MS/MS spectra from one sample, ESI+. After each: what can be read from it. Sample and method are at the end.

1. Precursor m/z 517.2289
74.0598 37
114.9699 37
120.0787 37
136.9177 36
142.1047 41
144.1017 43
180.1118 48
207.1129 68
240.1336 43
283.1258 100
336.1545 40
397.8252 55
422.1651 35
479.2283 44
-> Fragments with one fitting formula: 74.0598 C3H8NO+.

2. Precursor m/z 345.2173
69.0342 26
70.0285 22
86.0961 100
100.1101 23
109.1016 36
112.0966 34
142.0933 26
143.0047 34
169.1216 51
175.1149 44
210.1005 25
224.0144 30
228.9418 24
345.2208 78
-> Fragments with one fitting formula: 109.1016 C8H13+, 86.0961 C5H12N+, 70.0285 C3H4NO+, 69.0342 C4H5O+. Possible markers: 86.0961 (leucine or isoleucine immonium).

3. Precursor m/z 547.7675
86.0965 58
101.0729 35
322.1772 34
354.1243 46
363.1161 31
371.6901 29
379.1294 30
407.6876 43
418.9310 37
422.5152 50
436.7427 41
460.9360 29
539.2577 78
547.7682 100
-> Fragments with one fitting formula: 86.0965 C5H12N+. Possible markers: 86.0965 (leucine or isoleucine immonium).

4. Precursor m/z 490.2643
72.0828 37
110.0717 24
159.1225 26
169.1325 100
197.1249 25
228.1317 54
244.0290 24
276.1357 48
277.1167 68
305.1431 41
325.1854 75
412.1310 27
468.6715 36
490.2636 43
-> Tentative composition C24H36N5O6+.

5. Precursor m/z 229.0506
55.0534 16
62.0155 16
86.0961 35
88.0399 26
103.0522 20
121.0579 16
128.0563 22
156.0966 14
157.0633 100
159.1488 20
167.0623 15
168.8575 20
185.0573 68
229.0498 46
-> Fragments with one fitting formula: 88.0399 C3H6NO2+, 55.0534 C4H7+.

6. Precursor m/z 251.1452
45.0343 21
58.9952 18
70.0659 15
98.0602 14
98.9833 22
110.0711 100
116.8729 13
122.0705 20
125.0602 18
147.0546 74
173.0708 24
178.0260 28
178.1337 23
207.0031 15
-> No confident match or formula.

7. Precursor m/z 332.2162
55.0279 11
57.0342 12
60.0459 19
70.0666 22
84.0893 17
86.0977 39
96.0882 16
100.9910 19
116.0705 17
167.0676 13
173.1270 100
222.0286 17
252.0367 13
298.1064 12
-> Tentative composition C15H30N3O5+. This spectrum alone may not be enough to confirm it.

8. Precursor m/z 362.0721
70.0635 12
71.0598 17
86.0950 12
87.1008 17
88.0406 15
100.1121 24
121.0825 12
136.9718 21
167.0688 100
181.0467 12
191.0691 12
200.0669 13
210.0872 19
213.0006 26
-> Fragments with one fitting formula: 100.1121 C6H14N+, 71.0598 C3H7N2+.

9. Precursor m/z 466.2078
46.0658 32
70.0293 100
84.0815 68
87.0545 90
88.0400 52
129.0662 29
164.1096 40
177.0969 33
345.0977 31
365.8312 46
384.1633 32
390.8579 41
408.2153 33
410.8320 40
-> Fragments with one fitting formula: 88.0400 C3H6NO2+, 87.0545 C3H7N2O+, 84.0815 C5H10N+, 70.0293 C3H4NO+, 46.0658 C2H8N+. Possible markers: 84.0815 (lysine or pipecolate immonium).

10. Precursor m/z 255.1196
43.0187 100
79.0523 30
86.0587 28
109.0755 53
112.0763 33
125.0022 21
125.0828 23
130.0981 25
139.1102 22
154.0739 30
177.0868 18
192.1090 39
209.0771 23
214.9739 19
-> Losses from the precursor: C2H6O to 209.0771. Fragments with one fitting formula: 109.0755 C6H9N2+.

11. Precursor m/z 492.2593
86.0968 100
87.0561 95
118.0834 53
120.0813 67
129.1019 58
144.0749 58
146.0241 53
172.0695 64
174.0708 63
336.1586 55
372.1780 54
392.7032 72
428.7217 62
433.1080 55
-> Fragments with one fitting formula: 120.0813 C8H10N+, 86.0968 C5H12N+. Possible markers: 120.0813 (phenylalanine immonium), 86.0968 (leucine or isoleucine immonium).

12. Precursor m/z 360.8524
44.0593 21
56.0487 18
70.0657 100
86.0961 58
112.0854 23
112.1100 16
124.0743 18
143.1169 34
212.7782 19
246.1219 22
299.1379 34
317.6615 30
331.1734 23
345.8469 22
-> Fragments with one fitting formula: 86.0961 C5H12N+, 70.0657 C4H8N+, 56.0487 C3H6N+. Possible markers: 86.0961 (leucine or isoleucine immonium), 70.0657 (proline immonium).

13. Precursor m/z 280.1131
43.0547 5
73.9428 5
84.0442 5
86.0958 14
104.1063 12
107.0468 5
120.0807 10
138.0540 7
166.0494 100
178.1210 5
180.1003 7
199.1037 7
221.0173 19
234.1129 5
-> Fragments with one fitting formula: 120.0807 C8H10N+, 104.1063 C5H14NO+, 86.0958 C5H12N+, 43.0547 C3H7+.

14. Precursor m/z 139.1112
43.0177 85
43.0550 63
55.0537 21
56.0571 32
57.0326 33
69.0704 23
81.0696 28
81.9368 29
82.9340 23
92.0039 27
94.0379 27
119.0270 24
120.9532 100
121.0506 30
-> Fragments: 57.0326 C3H5O+, 43.0550 C3H7+, 43.0177 C2H3O+. The ion is C9H15O+. Much of the strong signal is not assigned to this ion.

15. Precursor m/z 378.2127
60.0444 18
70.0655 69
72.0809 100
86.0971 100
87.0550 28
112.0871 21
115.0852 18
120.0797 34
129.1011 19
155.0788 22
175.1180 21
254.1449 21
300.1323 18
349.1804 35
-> Fragments with one fitting formula: 87.0550 C3H7N2O+, 86.0971 C5H12N+, 72.0809 C4H10N+, 70.0655 C4H8N+, 60.0444 C2H6NO+. Possible markers: 86.0971 (leucine or isoleucine immonium), 70.0655 (proline immonium).

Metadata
Species: Homo sapiens
Instrument: 6545 Q-TOF LC/MS
Project: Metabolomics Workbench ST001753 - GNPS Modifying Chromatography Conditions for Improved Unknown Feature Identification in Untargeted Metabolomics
